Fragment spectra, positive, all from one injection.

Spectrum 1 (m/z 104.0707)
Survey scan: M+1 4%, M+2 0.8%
strong, >15%	57.034 [C3H5O+ (loss of CH5NO)]	58.066 [C3H8N+ (loss of CH2O2)]	86.060 [C4H8NO+ (loss of H2O)]	104.071 [precursor]
weak, <15%	55.994
Annotation: Tentatively 3-aminoisobutanoic acid, CC(CN)C(=O)O (C4H9NO2, [M+H]+). (p = 0.62). It comes off at 1217 s. Energy setting: 35.
Ranked candidates for C4H9NO2 [M+H]+: 3-aminoisobutanoic acid, CC(CN)C(=O)O (0.62); other (0.38)

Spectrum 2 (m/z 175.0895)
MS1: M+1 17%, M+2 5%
strong, >15%	88.022 [C3H6NS+ (loss of C4H9NO)]	130.032 [C5H8NOS+ (loss of C2H7N)]
weak, <15%	56.940	70.066 [C4H8N+]	71.009	86.006 [C3H4NS+ (loss of C4H11NO)]	110.977	175.089 [precursor]
Annotation: Tentatively N,N-dimethylmorpholine-4-carbothioamide, CN(C)C(=S)N1CCOCC1 (C7H14N2OS, [M+H]+). (p = 0.58). It comes off at 1210 s. Energy setting: 35.
Ranked candidates for C7H14N2OS [M+H]+: N,N-dimethylmorpholine-4-carbothioamide, CN(C)C(=S)N1CCOCC1 (0.58); other (0.42)

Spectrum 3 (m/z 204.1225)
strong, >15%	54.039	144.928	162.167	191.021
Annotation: Ion formula probably C9H18NO4+. Much of the strong signal is not assigned to this ion. The spectrum may be mixed. It comes off at 1199 s. Energy setting: 35.

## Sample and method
Sample origin: Mus musculus
Mass spectrometer: Thermo Q Exactive Orbitrap
Genotype: wild type dam
Treatment: 13C-glucose infusion of dam for 3 hours
Health: normal pregnancy (euglycemic)
Material: fetal brain
Time: embryonic day 10
Data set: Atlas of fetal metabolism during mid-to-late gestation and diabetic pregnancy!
